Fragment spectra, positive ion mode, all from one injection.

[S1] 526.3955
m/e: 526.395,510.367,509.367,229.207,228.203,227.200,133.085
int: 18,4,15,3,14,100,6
[M+NH4]+ of C26H52O9; probably CCCCCCCCCCCC(=O)OCCOCCOCCOCCOCCOCCOCCO or a near isomer. It comes off at 6.5 min.
Assigned peaks: 133.085: C6H13O3+; 227.200: C14H27O2+; 509.367: C26H53O9+ (NH3 lost); 526.395: C26H56NO9+ precursor
Chance of each structure for C26H52O9 [M+NH4]+: CCCCCCCCCCCC(=O)OCCOCCOCCOCCOCCOCCOCCO, p=72%; other, p=28%

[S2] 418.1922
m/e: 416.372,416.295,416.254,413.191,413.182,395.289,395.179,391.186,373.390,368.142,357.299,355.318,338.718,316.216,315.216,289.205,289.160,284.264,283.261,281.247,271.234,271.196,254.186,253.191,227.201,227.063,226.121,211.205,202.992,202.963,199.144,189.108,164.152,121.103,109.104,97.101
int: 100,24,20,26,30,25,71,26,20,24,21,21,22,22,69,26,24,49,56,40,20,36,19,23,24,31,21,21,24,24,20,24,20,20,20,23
By mass alone: 97.101 C7H13+. It comes off at 6.6 min.

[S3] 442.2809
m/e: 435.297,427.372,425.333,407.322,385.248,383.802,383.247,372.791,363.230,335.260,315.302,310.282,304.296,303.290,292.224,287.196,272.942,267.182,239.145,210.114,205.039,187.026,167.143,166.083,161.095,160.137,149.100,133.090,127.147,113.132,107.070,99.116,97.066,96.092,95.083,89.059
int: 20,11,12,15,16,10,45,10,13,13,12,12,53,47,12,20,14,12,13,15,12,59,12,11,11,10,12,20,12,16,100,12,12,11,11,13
By mass alone: 127.147 C9H19+, 113.132 C8H17+, 107.070 C4H11O3+, 99.116 C7H15+, 89.059 C4H9O2+. It comes off at 6.7 min.

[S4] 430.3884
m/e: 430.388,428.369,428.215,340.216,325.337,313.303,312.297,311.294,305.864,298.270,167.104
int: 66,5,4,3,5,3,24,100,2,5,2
Best ion formula, uncertain: C25H52NO4+. A better scan would help confirm this. It comes off at 6.8 min.
Assigned peaks: 311.294: C20H39O2+ (C5H13NO2 lost); 430.388: C25H52NO4+ precursor

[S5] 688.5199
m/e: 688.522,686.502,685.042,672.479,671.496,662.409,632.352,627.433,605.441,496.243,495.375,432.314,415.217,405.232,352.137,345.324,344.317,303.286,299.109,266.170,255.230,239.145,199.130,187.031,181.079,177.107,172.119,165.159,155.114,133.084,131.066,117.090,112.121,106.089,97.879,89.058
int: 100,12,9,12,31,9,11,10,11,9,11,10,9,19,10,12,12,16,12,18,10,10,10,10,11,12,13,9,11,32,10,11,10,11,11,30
Best ion formula, uncertain: C34H74NO12+. It comes off at 6.8 min.

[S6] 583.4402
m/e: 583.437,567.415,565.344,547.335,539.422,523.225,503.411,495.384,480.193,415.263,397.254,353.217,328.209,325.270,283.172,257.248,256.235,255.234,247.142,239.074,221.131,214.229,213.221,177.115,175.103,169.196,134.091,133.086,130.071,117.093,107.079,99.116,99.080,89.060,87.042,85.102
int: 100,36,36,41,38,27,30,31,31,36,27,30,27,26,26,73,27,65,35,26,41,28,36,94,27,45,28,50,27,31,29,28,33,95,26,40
Tentatively Polidocanol, CCCCCCCCCCCCOCCOCCOCCOCCOCCOCCOCCOCCOCCO or a related isomer (C30H62O10, [M+H]+). It comes off at 6.8 min.

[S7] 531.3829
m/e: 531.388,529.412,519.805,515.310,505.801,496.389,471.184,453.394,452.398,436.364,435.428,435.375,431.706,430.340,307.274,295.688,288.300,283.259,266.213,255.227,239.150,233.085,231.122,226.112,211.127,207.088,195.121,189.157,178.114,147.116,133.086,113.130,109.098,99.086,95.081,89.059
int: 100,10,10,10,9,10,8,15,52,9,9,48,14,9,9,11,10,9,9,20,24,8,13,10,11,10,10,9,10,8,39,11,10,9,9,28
By mass alone: 147.116 C11H15+, 89.059 C4H9O2+. Possible markers: 89.059 (polyethylene glycol unit). It comes off at 7.0 min.

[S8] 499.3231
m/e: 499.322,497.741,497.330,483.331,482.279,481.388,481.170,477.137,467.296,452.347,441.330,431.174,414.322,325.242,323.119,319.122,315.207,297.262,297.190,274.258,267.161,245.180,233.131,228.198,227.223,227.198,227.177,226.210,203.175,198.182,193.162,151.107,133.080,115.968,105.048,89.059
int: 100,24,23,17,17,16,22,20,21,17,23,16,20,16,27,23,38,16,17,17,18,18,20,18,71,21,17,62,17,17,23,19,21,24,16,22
Losses from the precursor: CH4O to 467.296. By mass alone: 151.107 C5H15N2O3+, 89.059 C4H9O2+. Possible markers: 89.059 (polyethylene glycol unit). It comes off at 7.0 min.

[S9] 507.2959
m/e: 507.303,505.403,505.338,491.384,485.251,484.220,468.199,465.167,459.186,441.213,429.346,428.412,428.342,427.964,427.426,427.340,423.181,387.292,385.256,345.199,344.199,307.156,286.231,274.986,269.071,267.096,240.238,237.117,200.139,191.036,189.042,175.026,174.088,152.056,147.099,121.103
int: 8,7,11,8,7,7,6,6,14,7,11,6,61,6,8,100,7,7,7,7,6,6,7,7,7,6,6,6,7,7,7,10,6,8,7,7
Ion C23H48NaO8S+, likely [M+Na]+ of C23H48O8S; structure open. This ion alone may not settle the call. It comes off at 7.4 min.
Assigned peaks: 191.036: C7H11O4S+; 307.156: C14H27O5S+; 387.292: C22H43O3S+ (CH5NaO5 lost); 427.340: C23H48NaO5+ (SO3 lost)

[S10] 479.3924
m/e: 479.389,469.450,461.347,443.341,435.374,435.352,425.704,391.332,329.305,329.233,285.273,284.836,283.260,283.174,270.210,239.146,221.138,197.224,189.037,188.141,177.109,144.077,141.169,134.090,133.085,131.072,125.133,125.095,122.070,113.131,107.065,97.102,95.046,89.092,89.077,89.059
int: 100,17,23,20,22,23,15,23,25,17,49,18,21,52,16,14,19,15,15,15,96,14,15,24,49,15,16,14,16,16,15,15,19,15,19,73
Best ion formula, uncertain: C26H55O7+. Much of the strong signal is not assigned to this ion. It comes off at 7.5 min.

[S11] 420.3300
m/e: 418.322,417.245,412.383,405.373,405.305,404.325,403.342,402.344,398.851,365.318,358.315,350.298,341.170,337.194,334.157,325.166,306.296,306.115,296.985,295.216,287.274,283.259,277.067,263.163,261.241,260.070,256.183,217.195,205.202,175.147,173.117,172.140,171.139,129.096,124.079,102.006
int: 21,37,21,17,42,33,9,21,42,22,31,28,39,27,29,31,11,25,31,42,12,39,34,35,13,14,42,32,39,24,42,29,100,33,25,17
Best ion formula, uncertain: C22H46NO6+. A better scan would help confirm this. Much of the strong signal is not assigned to this ion. It comes off at 7.6 min.

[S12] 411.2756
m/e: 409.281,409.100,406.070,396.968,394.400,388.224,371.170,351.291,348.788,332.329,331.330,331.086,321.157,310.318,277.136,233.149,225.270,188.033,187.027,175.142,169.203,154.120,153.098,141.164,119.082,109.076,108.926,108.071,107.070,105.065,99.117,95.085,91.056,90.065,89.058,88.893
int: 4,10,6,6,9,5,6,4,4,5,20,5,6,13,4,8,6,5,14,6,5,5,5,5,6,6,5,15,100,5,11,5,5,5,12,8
By mass alone: 141.164 C10H21+, 107.070 C4H11O3+, 105.065 C3H9N2O2+, 99.117 C7H15+, 95.085 C7H11+, 89.058 C4H9O2+. It comes off at 7.7 min.

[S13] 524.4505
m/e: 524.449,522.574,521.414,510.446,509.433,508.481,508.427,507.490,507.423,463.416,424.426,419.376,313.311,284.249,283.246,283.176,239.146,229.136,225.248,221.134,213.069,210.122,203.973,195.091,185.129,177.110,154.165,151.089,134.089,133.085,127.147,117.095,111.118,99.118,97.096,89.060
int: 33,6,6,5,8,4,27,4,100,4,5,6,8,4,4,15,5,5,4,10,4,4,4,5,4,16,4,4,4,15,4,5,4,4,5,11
Tentatively CCCCCCCCCCCCCCCCOCCOCCOCCOCCOCCOCCO or a related isomer (C28H58O7, [M+NH4]+). It comes off at 8.1 min.
Assigned peaks: 507.423: C28H59O7+ (NH3 lost); 524.449: C28H62NO7+ precursor
Chance of each structure for C28H58O7 [M+NH4]+: CCCCCCCCCCCCCCCCOCCOCCOCCOCCOCCOCCO, p=51%; other, p=49%

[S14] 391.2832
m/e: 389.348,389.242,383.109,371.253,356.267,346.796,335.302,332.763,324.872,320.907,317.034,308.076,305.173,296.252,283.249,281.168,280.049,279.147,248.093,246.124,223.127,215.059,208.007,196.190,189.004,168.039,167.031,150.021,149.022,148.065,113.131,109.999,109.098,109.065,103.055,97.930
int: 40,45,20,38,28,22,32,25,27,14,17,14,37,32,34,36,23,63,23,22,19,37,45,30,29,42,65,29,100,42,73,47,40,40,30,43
Ion formula C24H39O4+; adduct and structure open. Much of the strong signal is not assigned to this ion. It comes off at 8.6 min.

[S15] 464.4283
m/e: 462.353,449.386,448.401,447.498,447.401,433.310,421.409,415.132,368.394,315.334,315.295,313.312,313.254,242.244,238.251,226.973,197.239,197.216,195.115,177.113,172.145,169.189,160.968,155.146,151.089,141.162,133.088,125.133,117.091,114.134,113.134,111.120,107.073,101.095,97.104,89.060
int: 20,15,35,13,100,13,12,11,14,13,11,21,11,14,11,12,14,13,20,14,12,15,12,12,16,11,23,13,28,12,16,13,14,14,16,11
Best ion formula, uncertain: C26H58NO5+. A better scan would help confirm this. It comes off at 8.7 min.

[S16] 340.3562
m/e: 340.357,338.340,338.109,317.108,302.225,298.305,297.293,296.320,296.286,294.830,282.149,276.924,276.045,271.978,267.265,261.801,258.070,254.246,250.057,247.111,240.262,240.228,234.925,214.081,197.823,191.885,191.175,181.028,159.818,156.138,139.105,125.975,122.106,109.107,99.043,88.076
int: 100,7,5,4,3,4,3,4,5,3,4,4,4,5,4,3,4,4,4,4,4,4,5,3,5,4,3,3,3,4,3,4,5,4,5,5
Best ion formula, uncertain: C22H46NO+. It comes off at 8.8 min.

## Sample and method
Organism: Homo sapiens
MS platform: maXis
Clinical group: healthy
Method: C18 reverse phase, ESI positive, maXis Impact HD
Extract: ethanol-water (1:1)
Material: skin swab, index finger
Dataset: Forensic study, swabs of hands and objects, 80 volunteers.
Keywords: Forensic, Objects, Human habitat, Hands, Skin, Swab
